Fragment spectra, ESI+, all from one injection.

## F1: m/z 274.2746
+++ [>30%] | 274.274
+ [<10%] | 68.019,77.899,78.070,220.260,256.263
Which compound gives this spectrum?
The ion is C16H36NO2+.

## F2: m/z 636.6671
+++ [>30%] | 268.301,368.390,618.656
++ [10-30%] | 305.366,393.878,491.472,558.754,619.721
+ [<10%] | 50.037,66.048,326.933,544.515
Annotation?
Losses from the precursor: H2O to 618.656. Tentative formulas, best first: C42H86NO2+ (score 0.96, explains 47%). If right, neutral C42H85NO2, [M+H]+. Under C42H86NO2+: fragment formulas: 618.656 C42H84NO+, 368.390 C24H50NO+, 268.301 C18H38N+.

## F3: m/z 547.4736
+++ [>30%] | 237.221 [C16H29O+],547.474 [C35H63O4+ precursor]
++ [10-30%] | 69.070 [C5H9+],81.070 [C6H9+],83.086 [C6H11+],95.086 [C7H11+],97.102 [C7H13+],111.117 [C8H15+],121.101 [C9H13+],135.117 [C10H15+]
+ [<10%] | 67.054 [C5H7+],90.873,107.086 [C8H11+],109.101 [C8H13+],123.117 [C9H15+],137.133 [C10H17+],149.132 [C11H17+],172.939,219.211 [C16H27+],235.092,270.107
Which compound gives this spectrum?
Ion formula probably C35H63O4+.

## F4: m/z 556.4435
+++ [>30%] | 89.060 [C4H9O2+],133.086 [C6H13O3+],371.226 [C16H35O9+ (loss of C12H27N)]
++ [10-30%] | 177.113 [C8H17O4+]
+ [<10%] | 94.002,221.139 [C10H21O5+],327.201 [C14H31O8+],396.217
Identity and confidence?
Likely Octaethylene glycol monododecyl ether, CCCCCCCCCCCCOCCOCCOCCOCCOCCOCCOCCOCCO or a close isomer (C28H58O9, [M+NH4]+). Likely class: Organooxygen compounds. Estimated probability 0.75.
Possible structures for C28H58O9 [M+NH4]+ (probability): Octaethylene glycol monododecyl ether, CCCCCCCCCCCCOCCOCCOCCOCCOCCOCCOCCOCCO: 0.75; something else: 0.25

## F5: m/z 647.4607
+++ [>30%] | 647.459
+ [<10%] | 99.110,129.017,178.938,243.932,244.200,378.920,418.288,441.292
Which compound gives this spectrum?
[M+H]+ of C42H63O3P; best candidate, uncertain: Irgafos 168, CC(C)(C)c1ccc(OP(Oc2ccc(C(C)(C)C)cc2C(C)(C)C)Oc2ccc(C(C)(C)C)cc2C(C)(C)C)c(C(C)(C)C)c1.

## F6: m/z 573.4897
+++ [>30%] | 81.070 [C6H9+],573.488 [C37H65O4+ precursor]
++ [10-30%] | 67.054 [C5H7+],83.086 [C6H11+],95.086 [C7H11+],97.101 [C7H13+],109.101 [C8H13+],121.101 [C9H13+],135.116 [C10H15+]
+ [<10%] | 79.055 [C6H7+],125.976,153.127,312.204,314.223,357.163,364.867
What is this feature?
Ion formula probably C37H65O4+. This spectrum alone may not be enough to confirm it. Estimated probability 0.57.

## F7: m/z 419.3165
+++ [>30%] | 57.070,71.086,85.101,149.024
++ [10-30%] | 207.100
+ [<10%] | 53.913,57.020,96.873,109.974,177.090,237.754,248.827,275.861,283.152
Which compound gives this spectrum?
Tentative formulas, best first: C26H43O4+ (score 0.81, explains 62%). If right, neutral C26H42O4, [M+H]+. Under C26H43O4+: main product ions: 149.024 C8H5O3+, 85.101 C6H13+, 71.086 C5H11+, 57.070 C4H9+.

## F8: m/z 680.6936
+++ [>30%] | 662.683 [C44H88NO2+ (loss of H2O)]
++ [10-30%] | 312.326 [C20H42NO+],368.389 [C24H50NO+]
+ [<10%] | 50.935,60.045 [C2H6NO+],88.112,330.338 [C20H44NO2+],422.470,644.675
Best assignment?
Likely the lipid Cer 44:0;O2 (C44H89NO3, [M+H]+). Estimated probability 0.73.

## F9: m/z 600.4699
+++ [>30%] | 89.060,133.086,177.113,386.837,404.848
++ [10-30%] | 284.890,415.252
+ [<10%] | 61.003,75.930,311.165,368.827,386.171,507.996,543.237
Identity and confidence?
Likely Polidocanol, CCCCCCCCCCCCOCCOCCOCCOCCOCCOCCOCCOCCOCCO or a close isomer (C30H62O10, [M+NH4]+).

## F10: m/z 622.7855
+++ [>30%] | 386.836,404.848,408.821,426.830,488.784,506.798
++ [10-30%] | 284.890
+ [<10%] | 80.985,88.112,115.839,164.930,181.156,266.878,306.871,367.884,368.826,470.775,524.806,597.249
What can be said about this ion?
Reads as inorganic or metal-containing ion. Estimated probability 0.80.

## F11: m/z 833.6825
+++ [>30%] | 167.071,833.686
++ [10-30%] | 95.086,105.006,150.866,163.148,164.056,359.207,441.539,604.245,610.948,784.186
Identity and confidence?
Low-mass fragments fit 163.148 C12H19+, 95.086 C7H11+.

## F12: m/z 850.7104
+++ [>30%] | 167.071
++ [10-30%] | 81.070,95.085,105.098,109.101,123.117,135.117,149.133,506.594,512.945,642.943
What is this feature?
Low-mass fragments fit 149.133 C11H17+, 135.117 C10H15+, 123.117 C9H15+, 109.101 C8H13+, 95.085 C7H11+, 81.070 C6H9+.

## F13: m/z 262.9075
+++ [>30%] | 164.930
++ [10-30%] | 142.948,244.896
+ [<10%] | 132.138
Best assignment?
Reads as inorganic or metal-containing ion. Estimated probability 0.80.

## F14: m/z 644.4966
+++ [>30%] | 89.060 [C4H9O2+],133.086 [C6H13O3+],177.113 [C8H17O4+]
++ [10-30%] | 59.050 [C3H7O+],459.283
+ [<10%] | 55.920,73.032,101.894,112.021,130.926,162.869,274.169,442.005,493.993
What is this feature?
Ion formula probably C32H70NO11+. This spectrum alone may not be enough to confirm it. Estimated probability 0.61.
Possible structures for C32H66O11 [M+NH4]+ (probability): CCCCCCCCCCCCOCCOCCOCCOCCOCCOCCOCCOCCOCCOCCO: 0.31; something else: 0.69

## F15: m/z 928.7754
+++ [>30%] | 184.074 [C5H15NO4P+]
+ [<10%] | 102.020,511.873,928.765 [C54H107NO8P+ precursor]
Best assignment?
Likely the lipid PC 46:1 (C54H106NO8P, [M+H]+). Estimated probability 0.81.

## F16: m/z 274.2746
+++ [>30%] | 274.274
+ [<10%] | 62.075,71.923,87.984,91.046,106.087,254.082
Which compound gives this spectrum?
The ion is C16H36NO2+.

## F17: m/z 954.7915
+++ [>30%] | 184.073 [C5H15NO4P+]
+ [<10%] | 92.067,155.829,201.029,359.982,493.154,835.982,864.812
What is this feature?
Likely the lipid PC 48:2 (C56H108NO8P, [M+H]+). Estimated probability 0.80.

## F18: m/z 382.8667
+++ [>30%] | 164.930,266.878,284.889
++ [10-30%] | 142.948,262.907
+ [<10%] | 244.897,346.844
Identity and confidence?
Reads as inorganic or metal-containing ion. Estimated probability 0.80.

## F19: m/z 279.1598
+++ [>30%] | 149.024 [C8H5O3+ (loss of C8H18O)]
+ [<10%] | 57.070,167.034,180.904,209.082
Which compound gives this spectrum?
[M+H]+ of C16H22O4; best candidate, uncertain: MEHP, CCCCC(CC)COC(=O)c1ccccc1C(=O)O. Likely class: Benzene and substituted derivatives. Estimated probability 0.65.
Possible structures for C16H22O4 [M+H]+ (probability): MEHP, CCCCC(CC)COC(=O)c1ccccc1C(=O)O: 0.65; Octyl hydrogen phthalate, CCCCCCCCOC(=O)c1ccccc1C(=O)O: 0.04; something else: 0.31

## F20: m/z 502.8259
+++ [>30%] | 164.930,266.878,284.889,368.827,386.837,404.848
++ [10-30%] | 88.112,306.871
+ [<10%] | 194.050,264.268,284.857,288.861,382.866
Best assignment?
Reads as inorganic or metal-containing ion. Estimated probability 0.80.

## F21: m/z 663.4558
+++ [>30%] | 495.266 [C30H40O4P+ (loss of C12H24)],551.329 [C34H48O4P+ (loss of C8H16)],607.391 [C38H56O4P+ (loss of C4H8)]
++ [10-30%] | 439.203 [C26H32O4P+]
+ [<10%] | 57.070 [C4H9+ (piece *C(C)(C)C)],77.936,115.983,167.073,260.067,318.284,663.456 [C42H64O4P+ precursor]
Annotation?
Likely Tris(2,4-di-tert-butylphenyl)phosphate, CC(C)(C)c1ccc(OP(=O)(Oc2ccc(C(C)(C)C)cc2C(C)(C)C)Oc2ccc(C(C)(C)C)cc2C(C)(C)C)c(C(C)(C)C)c1 (C42H63O4P, [M+H]+). Likely class: Organic phosphoric acids and derivatives. Estimated probability 0.80.
Possible structures for C42H63O4P [M+H]+ (probability): Tris(2,4-di-tert-butylphenyl)phosphate, CC(C)(C)c1ccc(OP(=O)(Oc2ccc(C(C)(C)C)cc2C(C)(C)C)Oc2ccc(C(C)(C)C)cc2C(C)(C)C)c(C(C)(C)C)c1: 0.80; tris(3,5-ditert-butylphenyl) phosphate, CC(C)(C)c1cc(OP(=O)(Oc2cc(C(C)(C)C)cc(C(C)(C)C)c2)Oc2cc(C(C)(C)C)cc(C(C)(C)C)c2)cc(C(C)(C)C)c1: 0.04; something else: 0.16

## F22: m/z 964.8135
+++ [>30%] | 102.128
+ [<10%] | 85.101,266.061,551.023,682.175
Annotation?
Low-mass fragments fit 102.128 C6H16N+, 85.101 C6H13+.

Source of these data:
Organism or sample type: Homo sapiens
Acquired on: Thermo Q Exactive Orbitrap
Preparation in this study: Monophasic extraction from cell plates with butanol-methanol 1:1; reversed-phase Acquity CSH C18 (100 x 2.1 mm, 1.7 um) LC, Thermo Q Exactive Orbitrap, positive mode.
Sample: extract: butanol-methanol 1:1; genotype: wild type control; material: prostate cancer cells; strain: 22Rv1; chromatography: Reversed phase; Acquity CSH C18 (100 x 2.1mm, 1.7um)
Title: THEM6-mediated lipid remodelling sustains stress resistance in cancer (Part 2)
